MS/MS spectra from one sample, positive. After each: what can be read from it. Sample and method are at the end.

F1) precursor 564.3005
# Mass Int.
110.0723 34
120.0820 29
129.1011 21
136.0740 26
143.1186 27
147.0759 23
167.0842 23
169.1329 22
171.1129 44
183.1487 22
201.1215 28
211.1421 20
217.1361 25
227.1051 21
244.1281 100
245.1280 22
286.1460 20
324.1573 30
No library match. No confident formula. Fragments with one fitting formula: 171.1129 C8H15N2O2+, 147.0759 C5H11N2O3+, 143.1186 C7H15N2O+. Elutes at 3.9 min.

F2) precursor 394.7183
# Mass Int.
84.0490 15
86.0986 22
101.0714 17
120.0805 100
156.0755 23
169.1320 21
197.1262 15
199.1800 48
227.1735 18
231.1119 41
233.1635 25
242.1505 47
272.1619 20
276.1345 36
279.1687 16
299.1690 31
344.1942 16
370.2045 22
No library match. No confident formula. Fragments with one fitting formula: 120.0805 C8H10N+, 101.0714 C4H9N2O+. Commonly read as 120.0805 (phenylalanine immonium), though other structures fit. Elutes at 3.9 min.

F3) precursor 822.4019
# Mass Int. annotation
169.1008 43 C13H13+
228.1350 23 C10H18N3O3+
229.1522 33
240.1676 40 C7H22N5O4+
263.1382 23 C14H19N2O3+
268.1655 92 C13H22N3O3+
279.1342 100
280.1354 21
316.1277 22
427.2008 39 C27H27N2O3+
428.2065 21
445.2050 63
446.2045 35
476.2168 19 C27H30N3O5+
544.2769 97
545.2820 35
546.2922 31
822.4043 24 precursor
Likely formula C41H55N7O11 ([M+H]+, ion C41H56N7O11+). Likely class: Carboxylic acids and derivatives. Elutes at 3.9 min.

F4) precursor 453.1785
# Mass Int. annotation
86.0977 12
87.0554 12 C3H7N2O+
104.0547 26
110.0729 16
120.0826 37
129.1035 15
146.0642 35 C6H12NOS+
159.0913 15 C10H11N2+
166.0826 17 C4H12N3O4+
174.0567 10
175.0876 28
182.1176 100 C10H16NO2+
185.0908 10
200.0700 51
221.0923 35 C11H13N2O3+
229.1524 14
234.1267 11
246.0772 31 C13H12NO4+
Likely formula C20H28N4O6S ([M+H]+, ion C20H29N4O6S+). Elutes at 3.9 min.
Possible structures for C20H28N4O6S [M+H]+ (probability): 23% CSCCC(NC(C)=O)C(=O)NC(CC(N)=O)C(=O)NC(Cc1ccccc1)C(=O)O (in silico) | 77% other

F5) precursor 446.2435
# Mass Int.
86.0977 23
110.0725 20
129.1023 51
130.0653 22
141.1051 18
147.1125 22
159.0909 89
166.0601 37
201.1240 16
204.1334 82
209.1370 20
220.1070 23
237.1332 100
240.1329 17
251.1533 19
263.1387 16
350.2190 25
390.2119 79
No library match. No confident formula. Fragments with one fitting formula: 166.0601 C7H8N3O2+, 159.0909 C10H11N2+, 147.1125 C6H15N2O2+, 130.0653 C9H8N+, 129.1023 C6H13N2O+. Commonly read as 159.0909 (tryptophan immonium), 130.0653 (indole methylene), though other structures fit. Elutes at 3.9 min.

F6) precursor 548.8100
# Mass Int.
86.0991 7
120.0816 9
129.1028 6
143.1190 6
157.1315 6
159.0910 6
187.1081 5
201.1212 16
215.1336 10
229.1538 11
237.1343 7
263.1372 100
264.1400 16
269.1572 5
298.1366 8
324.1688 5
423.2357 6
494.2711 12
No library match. No confident formula. Fragments with one fitting formula: 159.0910 C10H11N2+, 129.1028 C6H13N2O+, 120.0816 C8H10N+. Elutes at 3.9 min.

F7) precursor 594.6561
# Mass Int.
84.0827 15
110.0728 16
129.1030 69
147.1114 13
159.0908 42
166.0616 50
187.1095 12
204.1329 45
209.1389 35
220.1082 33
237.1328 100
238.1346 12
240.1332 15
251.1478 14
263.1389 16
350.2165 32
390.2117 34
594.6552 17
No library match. No confident formula. Fragments with one fitting formula: 159.0908 C10H11N2+, 129.1030 C6H13N2O+. Commonly read as 159.0908 (tryptophan immonium), though other structures fit. Elutes at 3.9 min.

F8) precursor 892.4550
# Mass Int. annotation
248.1255 9 C10H14N7O+
256.1466 6
284.1390 10 C16H18N3O2+
362.2048 4
385.1872 11
447.2083 5
513.2426 7
513.2939 5
531.2542 100
532.2576 28
645.3378 6
694.3204 22
695.3266 6
746.3813 8 C34H52N9O10+
892.4592 38 precursor
[M+H]+ of C44H61N9O11; probably CC(C)C(N)C(=O)NC(C(=O)NC(Cc1ccc(O)cc1)C(=O)N1CCCC1C(=O)NC(Cc1c[nH]c2ccccc12)C(=O)NC(C(=O)NC(CCC(N)=O)C(=O)O)C(C)O)C(C)C or a near isomer. Likely class: Polypeptides. Elutes at 3.8 min.
Possible structures for C44H61N9O11 [M+H]+ (probability): 75% CC(C)C(N)C(=O)NC(C(=O)NC(Cc1ccc(O)cc1)C(=O)N1CCCC1C(=O)NC(Cc1c[nH]c2ccccc12)C(=O)NC(C(=O)NC(CCC(N)=O)C(=O)O)C(C)O)C(C)C | 25% other

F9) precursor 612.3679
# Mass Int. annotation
159.0912 8 C10H11N2+
172.0724 8 C6H10N3O3+
187.1084 6 C8H15N2O3+
212.1052 7
215.1391 10 C10H19N2O3+
229.1193 6
229.1537 95 C11H21N2O3+
230.1572 10
257.1593 17
285.1546 100
286.1555 12
328.2216 8
356.2291 6
384.2233 78 C17H30N5O5+
385.2256 16
386.2247 6 C13H32N5O8+
442.2652 11 C20H36N5O6+
612.3661 12 precursor
Likely formula C28H49N7O8 ([M+H]+, ion C28H50N7O8+). A better scan would help confirm this. Elutes at 3.8 min.

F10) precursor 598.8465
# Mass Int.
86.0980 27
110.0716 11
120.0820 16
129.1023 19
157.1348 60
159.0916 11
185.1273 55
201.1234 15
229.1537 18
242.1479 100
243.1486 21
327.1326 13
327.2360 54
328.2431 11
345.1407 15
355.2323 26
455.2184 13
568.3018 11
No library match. No confident formula. Fragments with one fitting formula: 159.0916 C10H11N2+, 129.1023 C6H13N2O+. Elutes at 3.8 min.

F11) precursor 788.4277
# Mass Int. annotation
197.1266 14
242.1487 35
259.1764 14 C11H23N4O3+
272.1593 100 C12H22N3O4+
273.1612 16
276.1309 19
299.1703 14
361.2234 13
370.2063 51
371.2108 12
387.1646 19
419.2287 58
420.2301 12
472.2557 25
489.2782 37
517.2766 89
518.2769 24
788.4293 31 precursor
Best ion formula, uncertain: C37H58N9O10+. Elutes at 3.9 min.

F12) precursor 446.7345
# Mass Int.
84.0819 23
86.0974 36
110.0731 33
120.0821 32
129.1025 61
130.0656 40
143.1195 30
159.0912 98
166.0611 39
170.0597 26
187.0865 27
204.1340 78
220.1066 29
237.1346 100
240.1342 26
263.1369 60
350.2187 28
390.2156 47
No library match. No confident formula. Fragments with one fitting formula: 159.0912 C10H11N2+, 130.0656 C9H8N+, 129.1025 C6H13N2O+. Commonly read as 159.0912 (tryptophan immonium), 130.0656 (indole methylene), though other structures fit. Elutes at 3.8 min.

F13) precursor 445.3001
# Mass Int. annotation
86.0973 22 C5H12N+
110.0740 20
120.0823 14
129.1020 12 C6H13N2O+
130.0666 14
147.1149 8
159.0928 21
160.0925 8
166.0601 9 C7H8N3O2+
170.0594 12 C11H8NO+
173.1276 100 C8H17N2O2+
174.1297 6
199.1809 10 C11H23N2O+
201.1214 29
223.1534 16 C10H23O5+
237.1308 19
245.1869 6 C12H25N2O3+
251.1492 11 C11H23O6+
Best ion formula, uncertain: C21H41N4O6+. Elutes at 3.9 min.

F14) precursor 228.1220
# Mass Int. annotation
84.0463 28
96.0449 29 C5H6NO+
98.0606 46 C5H8NO+
105.0688 11 C8H9+
108.0458 51
112.0718 12
120.0504 11
122.0621 22
122.0965 13 C8H12N+
124.0407 17
126.0550 80 C6H8NO2+
138.0540 100 C7H8NO2+
139.0620 18 C7H9NO2+•
140.0716 37
140.1060 17 C8H14NO+
142.0518 11
148.0796 14
182.1200 28
Best ion formula, uncertain: C11H18NO4+. The call may need more than this one scan. Elutes at 3.8 min.

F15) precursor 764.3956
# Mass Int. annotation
136.0754 11 C8H10NO+
159.0906 8 C10H11N2+
171.1500 6 C9H19N2O+
199.1434 15 C10H19N2O2+
233.1257 5
256.1408 23 C10H18N5O3+
261.1204 8
284.1373 42
285.1389 10
289.1159 6
306.1417 16
362.2057 6
385.1871 8
403.1966 100
404.1989 28
566.2593 24
567.2637 9
764.3970 9 precursor
[M+H]+ of C39H53N7O9; probably CC(C)C(N)C(=O)NC(C(=O)NC(Cc1ccc(O)cc1)C(=O)N1CCCC1C(=O)NC(Cc1c[nH]c2ccccc12)C(=O)NC(C(=O)O)C(C)O)C(C)C or a near isomer. Likely class: Polypeptides. Elutes at 3.9 min.
Possible structures for C39H53N7O9 [M+H]+ (probability): 73% CC(C)C(N)C(=O)NC(C(=O)NC(Cc1ccc(O)cc1)C(=O)N1CCCC1C(=O)NC(Cc1c[nH]c2ccccc12)C(=O)NC(C(=O)O)C(C)O)C(C)C | 27% other

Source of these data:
Sample origin: Mus musculus
Acquired on: maXis 4G
This injection: treatment: glycocholic acid gavage; material: duodenum; extract: methanol-water (7:3)
Project: Bile acids gavage experiment
Keywords: bile acids, mice
MassIVE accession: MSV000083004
